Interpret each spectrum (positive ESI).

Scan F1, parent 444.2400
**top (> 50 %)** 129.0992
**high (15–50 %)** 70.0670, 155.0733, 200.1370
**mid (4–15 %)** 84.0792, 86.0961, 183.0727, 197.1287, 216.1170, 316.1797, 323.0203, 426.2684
Low-mass fragments fit 86.0961 C5H12N+, 84.0792 C5H10N+. No formula scored well. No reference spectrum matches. RT 401 s.

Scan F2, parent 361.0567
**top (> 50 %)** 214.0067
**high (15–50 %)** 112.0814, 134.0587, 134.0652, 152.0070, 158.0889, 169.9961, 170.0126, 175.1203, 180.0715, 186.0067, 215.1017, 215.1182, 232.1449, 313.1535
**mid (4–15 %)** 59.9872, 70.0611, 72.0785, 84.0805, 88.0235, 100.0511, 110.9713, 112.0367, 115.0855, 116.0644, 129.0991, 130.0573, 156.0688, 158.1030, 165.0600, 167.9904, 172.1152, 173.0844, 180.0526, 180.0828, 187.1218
Low-mass fragments fit 115.0855 C5H11N2O+, 84.0805 C5H10N+. No formula scored well. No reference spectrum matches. The spectrum may be mixed. RT 400 s.

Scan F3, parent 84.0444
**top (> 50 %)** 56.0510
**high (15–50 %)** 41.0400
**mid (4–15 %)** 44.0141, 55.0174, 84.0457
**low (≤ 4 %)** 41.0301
Composition C4H6NO+; not identified further. Possibly formed in the source. RT 399 s.

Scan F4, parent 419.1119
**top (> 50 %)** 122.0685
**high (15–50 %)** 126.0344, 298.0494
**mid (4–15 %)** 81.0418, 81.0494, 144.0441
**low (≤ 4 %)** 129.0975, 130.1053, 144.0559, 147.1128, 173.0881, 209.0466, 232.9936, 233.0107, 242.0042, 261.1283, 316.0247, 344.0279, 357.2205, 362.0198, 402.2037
Ranked ion formulas (unconfirmed): C16H23N2O9S+ (76% of fragment height). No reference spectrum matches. RT 400 s.

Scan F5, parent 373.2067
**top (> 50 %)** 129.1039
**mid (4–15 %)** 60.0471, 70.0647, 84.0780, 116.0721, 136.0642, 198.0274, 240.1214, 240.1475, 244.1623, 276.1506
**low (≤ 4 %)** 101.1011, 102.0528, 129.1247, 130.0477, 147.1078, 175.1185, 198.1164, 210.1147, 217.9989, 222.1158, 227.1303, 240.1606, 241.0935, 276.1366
Composition C16H29N4O6+; not identified further. A better scan would help confirm this. Much of the strong signal is not assigned to this ion. RT 402 s.

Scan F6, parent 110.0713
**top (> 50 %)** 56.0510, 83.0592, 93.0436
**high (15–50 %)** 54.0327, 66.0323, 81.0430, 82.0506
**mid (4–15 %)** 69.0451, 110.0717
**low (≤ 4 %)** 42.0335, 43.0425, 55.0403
Composition C5H8N3+; not identified further. Possibly formed in the source. RT 400 s.
Peaks:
54.0327: C3H4N+ loss of C2H4N2
66.0323: C4H4N+ loss of CH4N2
69.0451: C3H5N2+ loss of C2H3N
83.0592: C4H7N2+ loss of HCN
93.0436: C5H5N2+ loss of NH3
110.0717: C5H8N3+ (precursor)

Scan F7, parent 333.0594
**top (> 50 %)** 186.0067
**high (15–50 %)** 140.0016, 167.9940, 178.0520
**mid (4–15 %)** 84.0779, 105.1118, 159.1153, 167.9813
Low-mass fragments fit 105.1118 C3H13N4+. Ranked ion formulas (unconfirmed): C10H14N4O7P+ (84% of fragment height). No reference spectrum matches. RT 400 s.

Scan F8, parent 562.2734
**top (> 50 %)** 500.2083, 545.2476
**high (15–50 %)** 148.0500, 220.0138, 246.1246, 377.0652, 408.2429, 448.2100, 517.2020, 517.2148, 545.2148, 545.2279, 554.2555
Neutral losses: NH3 to 545.2476, C2H7N to 517.2148. No formula scored well. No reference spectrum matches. RT 399 s.

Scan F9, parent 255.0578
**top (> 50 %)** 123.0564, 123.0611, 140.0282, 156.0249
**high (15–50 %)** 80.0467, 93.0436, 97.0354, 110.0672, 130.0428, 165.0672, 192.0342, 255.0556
Best ion formula, uncertain: C8H12N2NaO6+. This ion alone may not settle the call. RT 402 s.

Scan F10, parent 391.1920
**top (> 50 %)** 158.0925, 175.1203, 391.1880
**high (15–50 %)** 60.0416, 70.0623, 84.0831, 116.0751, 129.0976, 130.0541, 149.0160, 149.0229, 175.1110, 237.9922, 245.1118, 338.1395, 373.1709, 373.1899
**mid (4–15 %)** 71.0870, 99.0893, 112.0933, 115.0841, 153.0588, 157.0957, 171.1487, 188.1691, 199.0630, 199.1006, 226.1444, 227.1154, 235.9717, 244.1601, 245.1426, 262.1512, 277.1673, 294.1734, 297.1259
Neutral losses: C5H7NO3 to 262.1512. No formula scored well. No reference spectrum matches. RT 402 s.

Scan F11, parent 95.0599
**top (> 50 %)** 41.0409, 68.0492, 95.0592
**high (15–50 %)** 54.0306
Composition C5H7N2+; not identified further. A better scan would help confirm this. Much of the strong signal is not assigned to this ion. RT 400 s.

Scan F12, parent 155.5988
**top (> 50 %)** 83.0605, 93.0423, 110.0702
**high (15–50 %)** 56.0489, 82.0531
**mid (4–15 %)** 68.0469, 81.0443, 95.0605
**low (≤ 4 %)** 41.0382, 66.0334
No formula scored well. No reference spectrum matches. The spectrum may be mixed. RT 399 s.

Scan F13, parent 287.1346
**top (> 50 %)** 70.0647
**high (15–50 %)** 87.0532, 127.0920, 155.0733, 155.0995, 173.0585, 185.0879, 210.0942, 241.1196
Low-mass fragments fit 70.0647 C4H8N+. Often a marker: 70.0647 (proline immonium); isomers are possible. Ranked ion formulas (unconfirmed): C14H18F3N2O+ (82% of fragment height). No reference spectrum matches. The spectrum may be mixed. RT 402 s.

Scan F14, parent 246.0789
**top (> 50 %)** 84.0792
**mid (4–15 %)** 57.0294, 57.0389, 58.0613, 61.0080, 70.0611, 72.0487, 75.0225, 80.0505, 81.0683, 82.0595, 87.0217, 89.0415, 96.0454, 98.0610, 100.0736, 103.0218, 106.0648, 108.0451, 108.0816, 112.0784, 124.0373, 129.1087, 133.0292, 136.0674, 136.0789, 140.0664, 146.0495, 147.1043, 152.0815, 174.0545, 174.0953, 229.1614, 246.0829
Low-mass fragments fit 108.0816 C7H10N+, 98.0610 C5H8NO+, 84.0792 C5H10N+, 80.0505 C5H6N+. Often a marker: 84.0792 (lysine or pipecolate immonium); isomers are possible. Ranked ion formulas (unconfirmed): C10H16NO4S+ (64% of fragment height). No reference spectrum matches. RT 399 s.

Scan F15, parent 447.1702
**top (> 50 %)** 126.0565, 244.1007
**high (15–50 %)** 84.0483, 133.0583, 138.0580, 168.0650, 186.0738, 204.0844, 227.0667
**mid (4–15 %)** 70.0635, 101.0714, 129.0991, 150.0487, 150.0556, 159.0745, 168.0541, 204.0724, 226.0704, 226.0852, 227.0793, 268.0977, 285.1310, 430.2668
Best ion formula, uncertain: C17H27N4O10+. RT 400 s.
Peaks:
101.0714: C4H9N2O+
150.0556: C8H8NO2+
168.0541: C10H6N3+
168.0650: C8H10NO3+
226.0704: C10H12NO5+
226.0852: C14H12NO2+
227.0667: C9H11N2O5+
227.0793: C13H11N2O2+
268.0977: C16H14NO3+ loss of CH13N3O7
Possible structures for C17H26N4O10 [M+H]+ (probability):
CC(=O)NC1C(OCC2OC(n3ccc(N)nc3=O)C(O)C2O)OC(CO)C(O)C1O 0.10
CC(=O)NC1C(OC2C(CO)OC(n3ccc(N)nc3=O)C2O)OC(CO)C(O)C1O 0.04
other 0.86

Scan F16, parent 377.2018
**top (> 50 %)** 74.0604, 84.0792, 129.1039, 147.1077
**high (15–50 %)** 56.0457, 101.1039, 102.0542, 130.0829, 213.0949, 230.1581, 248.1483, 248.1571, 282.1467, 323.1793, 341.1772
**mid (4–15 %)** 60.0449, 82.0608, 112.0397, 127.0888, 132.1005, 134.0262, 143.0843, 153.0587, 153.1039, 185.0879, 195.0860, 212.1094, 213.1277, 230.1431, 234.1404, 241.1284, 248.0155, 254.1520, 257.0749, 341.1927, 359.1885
Low-mass fragments fit 112.0397 C5H6NO2+, 102.0542 C4H8NO2+, 84.0792 C5H10N+, 74.0604 C3H8NO+, 60.0449 C2H6NO+. Often a marker: 84.0792 (lysine or pipecolate immonium); isomers are possible. No formula scored well. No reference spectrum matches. RT 400 s.

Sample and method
Organism: Homo sapiens
Instrument: ABI Sciex 6600 TripleTOF
Material: Cultured cells
Strain: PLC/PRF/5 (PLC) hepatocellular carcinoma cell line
Genotype: wild type
Run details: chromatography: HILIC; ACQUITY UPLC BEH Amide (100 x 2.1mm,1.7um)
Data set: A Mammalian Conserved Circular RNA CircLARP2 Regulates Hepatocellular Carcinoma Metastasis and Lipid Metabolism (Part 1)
